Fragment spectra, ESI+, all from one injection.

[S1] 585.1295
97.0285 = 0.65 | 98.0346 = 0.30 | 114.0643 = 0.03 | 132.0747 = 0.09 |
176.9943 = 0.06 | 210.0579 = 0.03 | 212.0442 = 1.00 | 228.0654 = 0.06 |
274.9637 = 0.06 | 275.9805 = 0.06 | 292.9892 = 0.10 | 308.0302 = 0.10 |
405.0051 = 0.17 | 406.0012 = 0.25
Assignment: No confident formula. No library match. The spectrum may be mixed. tR 454 s.

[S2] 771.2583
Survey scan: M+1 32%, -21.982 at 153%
180.0941 = 0.04 | 181.0818 = 0.04 | 205.0915 = 0.04 | 212.0399 = 0.04 "C5H10NO8+" |
212.0522 = 0.02 "C7H11NNaO5+" | 307.0343 = 0.02 | 348.0564 = 0.04 | 348.0800 = 0.02 |
349.0743 = 0.04 | 550.1849 = 0.02 | 560.1076 = 0.02 | 560.2074 = 0.04 |
771.2618 = 1.00 "C28H48N2NaO21+ (precursor)"
Assignment: [M+Na]+ of C28H48N2O21; a weak lead is Glycan Man2a, CC(=O)NC1C(O)OC(CO)C(OC2OC(CO)C(OC3OC(COC4OC(CO)C(O)C(O)C4O)C(O)C(O)C3O)C(O)C2NC(C)=O)C1O or something close to it. Another ion of the same compound would help confirm this. Estimated probability 0.66. tR 456 s.

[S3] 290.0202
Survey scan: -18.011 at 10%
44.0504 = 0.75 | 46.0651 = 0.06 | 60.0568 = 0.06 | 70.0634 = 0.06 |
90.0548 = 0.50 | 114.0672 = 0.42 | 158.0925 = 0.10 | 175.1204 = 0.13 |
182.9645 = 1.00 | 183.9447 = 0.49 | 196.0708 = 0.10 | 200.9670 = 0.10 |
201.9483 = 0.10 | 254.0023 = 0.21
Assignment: Fragments with one fitting formula: 90.0548 C3H8NO2+, 46.0651 C2H8N+, 44.0504 C2H6N+. No confident formula. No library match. tR 457 s.

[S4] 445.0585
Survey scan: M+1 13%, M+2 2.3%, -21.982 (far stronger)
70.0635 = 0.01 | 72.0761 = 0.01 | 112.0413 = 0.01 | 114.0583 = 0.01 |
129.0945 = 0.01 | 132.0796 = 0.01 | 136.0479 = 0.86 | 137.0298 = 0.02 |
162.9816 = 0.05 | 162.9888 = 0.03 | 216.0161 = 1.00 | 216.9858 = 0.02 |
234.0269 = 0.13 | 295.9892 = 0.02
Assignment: Ion formula probably C8H20N6NaO10P2+. Likely class: Carboxylic acids and derivatives. Estimated probability 0.84. tR 457 s.
Structure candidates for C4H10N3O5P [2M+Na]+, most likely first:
  Phosphocreatine, CN(CC(=O)O)C(=N)NP(=O)(O)O (0.30)
  something else (0.70)

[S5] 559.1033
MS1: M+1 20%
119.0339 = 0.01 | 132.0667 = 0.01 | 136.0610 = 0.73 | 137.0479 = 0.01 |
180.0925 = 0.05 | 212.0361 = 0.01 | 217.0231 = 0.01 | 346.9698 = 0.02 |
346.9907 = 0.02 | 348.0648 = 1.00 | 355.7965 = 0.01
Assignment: Tentative formulas, best first: C18H25N4NaO13P+, score 0.17. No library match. tR 457 s.

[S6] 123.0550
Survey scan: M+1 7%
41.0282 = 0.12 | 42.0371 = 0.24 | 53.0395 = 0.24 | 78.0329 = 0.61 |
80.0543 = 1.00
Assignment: Composition C6H7N2O+; not identified further. Much of the strong signal is not assigned to this ion. tR 458 s.

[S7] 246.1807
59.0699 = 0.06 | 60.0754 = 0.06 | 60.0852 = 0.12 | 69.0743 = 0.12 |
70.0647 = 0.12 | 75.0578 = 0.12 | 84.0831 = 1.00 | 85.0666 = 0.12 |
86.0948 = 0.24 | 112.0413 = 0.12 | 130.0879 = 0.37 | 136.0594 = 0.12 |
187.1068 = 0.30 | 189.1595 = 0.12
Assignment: Losses from the precursor: C3H9N to 187.1068. Fragments with one fitting formula: 86.0948 C5H12N+, 70.0647 C4H8N+. No confident formula. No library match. tR 458 s.

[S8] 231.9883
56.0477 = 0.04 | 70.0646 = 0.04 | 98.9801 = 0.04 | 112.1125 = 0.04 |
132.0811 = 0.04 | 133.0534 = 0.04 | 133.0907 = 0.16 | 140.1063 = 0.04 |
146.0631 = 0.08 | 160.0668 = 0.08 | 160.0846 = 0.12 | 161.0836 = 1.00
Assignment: Ion formula probably C4H8KN3O4P+. Another ion of the same compound would help confirm this. Much of the strong signal is not assigned to this ion. tR 459 s.

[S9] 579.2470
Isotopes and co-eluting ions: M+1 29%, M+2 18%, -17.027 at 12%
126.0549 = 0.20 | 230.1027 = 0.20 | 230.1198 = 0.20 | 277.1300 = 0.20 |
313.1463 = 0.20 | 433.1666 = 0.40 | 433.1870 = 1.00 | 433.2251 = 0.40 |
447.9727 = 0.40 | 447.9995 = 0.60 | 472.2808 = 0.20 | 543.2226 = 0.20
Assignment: Losses from the precursor: 2 H2O to 543.2226, C6H10O4 to 433.1870. No confident formula. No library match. tR 459 s.

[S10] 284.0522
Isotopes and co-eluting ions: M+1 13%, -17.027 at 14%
80.0479 = 0.26 "C5H6N+" | 81.0316 = 0.26 | 84.0392 = 0.39 | 84.0443 = 0.39 "C4H6NO+" |
98.0609 = 0.65 "C5H8NO+" | 100.0216 = 0.26 | 108.0465 = 0.65 | 109.0288 = 0.26 "C6H5O2+" |
123.0532 = 0.65 | 126.0580 = 1.00 | 138.0596 = 0.39 | 150.0555 = 0.65 "C8H8NO2+" |
168.0651 = 0.26 | 206.0223 = 0.39 "C6H9NO5P+ loss of C2H6O3"
Assignment: Ion formula probably C8H15NO8P+. Estimated probability 0.55. tR 459 s.
Structure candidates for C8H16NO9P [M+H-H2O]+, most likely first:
  N-Acetyl-D-Glucosamine 6-Phosphate, CC(=O)NC1C(O)OC(COP(=O)(O)O)C(O)C1O (0.30)
  N-Acetyl-glucosamine 1-phosphate, CC(=O)NC1C(OP(=O)(O)O)OC(CO)C(O)C1O (0.03)
  something else (0.67)

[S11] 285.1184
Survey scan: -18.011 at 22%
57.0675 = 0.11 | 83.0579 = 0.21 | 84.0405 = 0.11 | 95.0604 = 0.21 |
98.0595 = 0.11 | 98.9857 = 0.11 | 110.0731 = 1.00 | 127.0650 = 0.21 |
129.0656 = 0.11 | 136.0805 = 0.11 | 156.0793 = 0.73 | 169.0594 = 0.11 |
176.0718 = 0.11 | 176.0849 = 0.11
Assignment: Ion C11H17N4O5+, likely [M+H]+ of C11H16N4O5; structure open. tR 459 s.

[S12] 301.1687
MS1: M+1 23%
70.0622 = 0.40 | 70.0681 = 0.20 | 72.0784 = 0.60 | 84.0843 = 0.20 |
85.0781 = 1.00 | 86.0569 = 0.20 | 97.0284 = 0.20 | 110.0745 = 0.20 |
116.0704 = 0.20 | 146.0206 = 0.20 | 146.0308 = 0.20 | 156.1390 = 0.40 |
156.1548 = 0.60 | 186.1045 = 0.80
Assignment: Fragments with one fitting formula: 116.0704 C5H10NO2+. No confident formula. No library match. tR 459 s.

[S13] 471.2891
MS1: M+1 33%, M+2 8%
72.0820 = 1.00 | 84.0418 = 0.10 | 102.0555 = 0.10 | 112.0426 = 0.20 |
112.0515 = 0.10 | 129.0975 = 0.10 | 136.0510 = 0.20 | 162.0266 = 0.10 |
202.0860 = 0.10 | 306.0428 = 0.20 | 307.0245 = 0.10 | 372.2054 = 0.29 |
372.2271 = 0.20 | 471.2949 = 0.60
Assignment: Fragments with one fitting formula: 102.0555 C4H8NO2+, 72.0820 C4H10N+. No confident formula. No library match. tR 460 s.

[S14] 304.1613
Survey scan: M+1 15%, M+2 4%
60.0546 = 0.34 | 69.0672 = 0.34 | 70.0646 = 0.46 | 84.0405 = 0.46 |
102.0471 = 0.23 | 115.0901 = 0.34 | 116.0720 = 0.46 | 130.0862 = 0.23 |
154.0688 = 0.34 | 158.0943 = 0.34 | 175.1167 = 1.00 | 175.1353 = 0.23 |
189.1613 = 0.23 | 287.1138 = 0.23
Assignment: Fragments with one fitting formula: 116.0720 C5H10NO2+, 70.0646 C4H8N+. No confident formula. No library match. tR 460 s.

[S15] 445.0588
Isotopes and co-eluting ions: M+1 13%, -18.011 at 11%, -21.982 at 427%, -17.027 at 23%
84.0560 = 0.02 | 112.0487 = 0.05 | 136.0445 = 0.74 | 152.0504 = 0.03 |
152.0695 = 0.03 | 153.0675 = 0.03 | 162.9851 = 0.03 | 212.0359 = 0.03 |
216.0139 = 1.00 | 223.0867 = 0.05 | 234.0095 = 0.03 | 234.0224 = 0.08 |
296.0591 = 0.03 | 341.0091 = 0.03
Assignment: Ion formula probably C8H20N6NaO10P2+. Likely class: Carboxylic acids and derivatives. Estimated probability 0.84. tR 460 s.
Structure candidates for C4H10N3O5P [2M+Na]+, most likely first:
  Phosphocreatine, CN(CC(=O)O)C(=N)NP(=O)(O)O (0.30)
  something else (0.70)

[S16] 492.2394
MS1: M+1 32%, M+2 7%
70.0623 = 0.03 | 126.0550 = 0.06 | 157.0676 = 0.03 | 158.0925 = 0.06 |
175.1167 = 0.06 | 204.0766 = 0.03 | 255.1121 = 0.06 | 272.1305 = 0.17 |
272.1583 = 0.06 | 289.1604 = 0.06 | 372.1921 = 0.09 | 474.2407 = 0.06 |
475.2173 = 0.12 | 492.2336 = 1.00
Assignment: Losses from the precursor: C8H13NO5 to 289.1604. Tentative formulas, best first: C26H38NO6S+, score 0.13. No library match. tR 460 s.

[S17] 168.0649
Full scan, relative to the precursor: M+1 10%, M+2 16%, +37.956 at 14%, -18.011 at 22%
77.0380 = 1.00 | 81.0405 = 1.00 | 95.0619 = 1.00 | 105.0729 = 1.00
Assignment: Ion formula probably C8H10NO3+. Much of the strong signal is not assigned to this ion. tR 461 s.

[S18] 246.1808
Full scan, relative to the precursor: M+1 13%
56.0477 = 0.08 | 57.0665 = 0.08 | 60.0786 = 0.16 | 60.0895 = 0.08 |
67.0524 = 0.08 | 84.0792 = 1.00 "C5H10N+" | 86.0948 = 0.16 "C5H12N+" | 102.0939 = 0.16 |
130.0814 = 0.49 | 141.0945 = 0.16 | 152.0643 = 0.16 | 187.1086 = 0.16 "C8H15N2O3+ loss of C3H9N" |
189.1574 = 0.16 | 246.1846 = 0.16
Assignment: Ion formula probably C11H24N3O3+. A better scan would help confirm this. Estimated probability 0.79. tR 461 s.

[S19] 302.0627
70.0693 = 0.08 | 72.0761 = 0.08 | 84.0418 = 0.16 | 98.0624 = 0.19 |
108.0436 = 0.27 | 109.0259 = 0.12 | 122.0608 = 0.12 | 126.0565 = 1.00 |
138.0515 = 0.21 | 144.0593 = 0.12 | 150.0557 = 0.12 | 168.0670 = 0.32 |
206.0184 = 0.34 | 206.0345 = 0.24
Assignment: Ion formula probably C8H17NO9P+. Another ion of the same compound would help confirm this. Much of the strong signal is not assigned to this ion. tR 461 s.

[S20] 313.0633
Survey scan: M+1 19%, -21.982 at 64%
95.0591 = 0.50 | 138.1060 = 1.00 | 156.0215 = 0.50 | 198.0236 = 0.50 "C4H8NO8+"
Assignment: Ion formula probably C10H14N2NaO8+. Another ion of the same compound would help confirm this. Estimated probability 0.76. tR 461 s.

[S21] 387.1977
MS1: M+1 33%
70.0575 = 0.20 | 70.0658 = 0.80 "C4H8N+" | 104.1072 = 0.40 "C5H14NO+" | 175.1148 = 1.00 |
195.1156 = 0.40 | 231.0888 = 0.40 | 254.1524 = 0.80 | 254.1703 = 0.60 "C9H24N3O5+" |
255.1390 = 0.40 "C6H19N6O5+" | 272.1768 = 1.00 | 272.1931 = 0.40 | 370.1670 = 0.60 |
370.1859 = 0.40 | 387.2021 = 0.60 "C15H27N6O6+ (precursor)"
Assignment: Ion formula probably C15H27N6O6+. Estimated probability 0.58. tR 461 s.
Structure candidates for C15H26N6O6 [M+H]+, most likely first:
  aspartylprolylarginine, NC(N)=NCCCC(NC(=O)C1CCCN1C(=O)C(N)CC(=O)O)C(=O)O (0.39)
  Asp-Arg-Pro, NC(N)=NCCCC(NC(=O)C(N)CC(=O)O)C(=O)N1CCCC1C(=O)O (0.03)
  something else (0.58)

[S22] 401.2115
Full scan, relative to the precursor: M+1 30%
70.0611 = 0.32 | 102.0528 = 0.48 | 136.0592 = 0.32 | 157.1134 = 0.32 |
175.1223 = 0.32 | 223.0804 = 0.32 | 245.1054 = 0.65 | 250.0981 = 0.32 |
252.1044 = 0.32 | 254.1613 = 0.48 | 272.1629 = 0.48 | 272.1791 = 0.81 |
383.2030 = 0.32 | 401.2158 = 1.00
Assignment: Losses from the precursor: H2O to 383.2030. No confident formula. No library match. tR 462 s.

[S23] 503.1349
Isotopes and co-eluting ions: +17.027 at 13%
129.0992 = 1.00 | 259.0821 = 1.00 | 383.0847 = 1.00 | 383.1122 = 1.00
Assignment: Ion formula probably C17H28KN4O11+. Another ion of the same compound would help confirm this. Estimated probability 0.62. tR 462 s.

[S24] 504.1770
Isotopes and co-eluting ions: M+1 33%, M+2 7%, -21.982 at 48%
129.0975 = 0.33 | 136.0592 = 0.67 "C4H10NO4+" | 238.8820 = 0.33 | 289.0767 = 0.67 "C8H17O11+" |
289.0958 = 0.67 | 358.1166 = 0.67 | 358.1273 = 0.33 | 389.1595 = 1.00 |
392.0228 = 0.33 | 460.1929 = 0.33 "C17H31N3NaO10+ loss of CO2" | 486.1605 = 0.33 | 486.2379 = 0.33 |
487.1524 = 0.33 "C18H28N2NaO12+ loss of NH3"
Assignment: Ion C18H31N3NaO12+, likely [M+Na]+ of C18H31N3O12; structure open. Another ion of the same compound would help confirm this. Estimated probability 0.82. tR 462 s.

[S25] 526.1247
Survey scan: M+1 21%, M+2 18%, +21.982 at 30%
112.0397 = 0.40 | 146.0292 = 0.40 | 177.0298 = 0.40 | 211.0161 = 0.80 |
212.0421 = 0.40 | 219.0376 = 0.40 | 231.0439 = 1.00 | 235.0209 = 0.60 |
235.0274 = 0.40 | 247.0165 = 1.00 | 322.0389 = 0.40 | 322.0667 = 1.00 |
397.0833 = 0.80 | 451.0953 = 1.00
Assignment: Losses from the precursor: C2H5NO2 to 451.0953, C5H7NO3 to 397.0833. Fragments with one fitting formula: 112.0397 C5H6NO2+. No confident formula. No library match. tR 462 s.

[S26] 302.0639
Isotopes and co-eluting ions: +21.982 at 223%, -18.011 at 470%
72.0820 = 0.14 "C4H10N+" | 81.0316 = 0.09 | 84.0444 = 0.23 "C4H6NO+" | 98.0638 = 0.32 |
108.0480 = 0.47 | 109.0333 = 0.14 | 126.0550 = 1.00 "C6H8NO2+" | 138.0531 = 0.26 |
144.0711 = 0.14 | 150.0505 = 0.14 | 150.0608 = 0.18 | 168.0724 = 0.18 |
206.0325 = 0.31 | 206.0405 = 0.23 "C3H13NO7P+ loss of C5H4O2"
Assignment: [M+H]+ of C8H16NO9P; a weak lead is N-Acetyl-D-Glucosamine 6-Phosphate, CC(=O)NC1C(O)OC(COP(=O)(O)O)C(O)C1O or something close to it. Likely class: Organooxygen compounds. Estimated probability 0.68. tR 462 s.
Structure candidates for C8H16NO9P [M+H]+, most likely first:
  N-Acetyl-D-Glucosamine 6-Phosphate, CC(=O)NC1C(O)OC(COP(=O)(O)O)C(O)C1O (0.36)
  N-Acetyl-glucosamine 1-phosphate, CC(=O)NC1C(OP(=O)(O)O)OC(CO)C(O)C1O (0.19)
  CC(=O)C1(O)OC(COP(=O)(O)O)C(O)C(O)C1N (0.04)
  something else (0.41)

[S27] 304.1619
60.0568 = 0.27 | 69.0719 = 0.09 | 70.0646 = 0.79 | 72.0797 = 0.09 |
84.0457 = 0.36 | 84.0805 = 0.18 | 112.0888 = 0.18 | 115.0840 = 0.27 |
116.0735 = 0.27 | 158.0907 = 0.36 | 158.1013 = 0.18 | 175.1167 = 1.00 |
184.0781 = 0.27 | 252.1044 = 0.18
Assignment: Fragments with one fitting formula: 84.0805 C5H10N+, 84.0457 C4H6NO+, 72.0797 C4H10N+, 70.0646 C4H8N+. No confident formula. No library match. tR 462 s.

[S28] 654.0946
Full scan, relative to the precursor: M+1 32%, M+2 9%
136.0609 = 1.00 | 213.0213 = 0.07 | 227.0775 = 0.04 | 307.0271 = 0.05 |
307.0443 = 0.04 | 325.0417 = 0.04 | 325.0594 = 0.04 | 330.0594 = 0.09 |
403.0418 = 0.04 | 405.0162 = 0.04 | 421.0569 = 0.07 | 421.0742 = 0.04 |
556.0944 = 0.07 | 636.0876 = 0.05 "C19H24N7O14P2+ loss of H2O"
Assignment: Ion C19H26N7O15P2+, likely [M+H]+ of C19H25N7O15P2; structure open. Estimated probability 0.73. tR 463 s.
Structure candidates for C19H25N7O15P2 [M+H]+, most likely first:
  Nc1ncnc2c1ncn2C1OC(COP(=O)(O)O)C(OP(=O)(O)OCC2OC(n3ccc(=O)[nH]c3=O)C(O)C2O)C1O (0.08)
  Nc1ncnc2c1ncn2C1OC(CO)C(OP(=O)(O)OCC2OC(n3ccc(=O)[nH]c3=O)C(O)C2OP(=O)(O)O)C1O (0.08)
  something else (0.84)

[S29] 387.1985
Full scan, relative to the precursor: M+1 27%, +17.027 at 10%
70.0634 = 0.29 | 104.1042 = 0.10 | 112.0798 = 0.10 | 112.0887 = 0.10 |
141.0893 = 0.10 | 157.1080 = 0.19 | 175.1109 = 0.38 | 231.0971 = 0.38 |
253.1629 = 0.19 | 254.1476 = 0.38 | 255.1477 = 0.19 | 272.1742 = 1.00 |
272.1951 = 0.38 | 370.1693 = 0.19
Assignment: Tentative formulas, best first: C18H28N4NaO4+, score 0.11. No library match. tR 463 s.

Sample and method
Species: Homo sapiens
Acquired on: ABI Sciex 6600 TripleTOF
Run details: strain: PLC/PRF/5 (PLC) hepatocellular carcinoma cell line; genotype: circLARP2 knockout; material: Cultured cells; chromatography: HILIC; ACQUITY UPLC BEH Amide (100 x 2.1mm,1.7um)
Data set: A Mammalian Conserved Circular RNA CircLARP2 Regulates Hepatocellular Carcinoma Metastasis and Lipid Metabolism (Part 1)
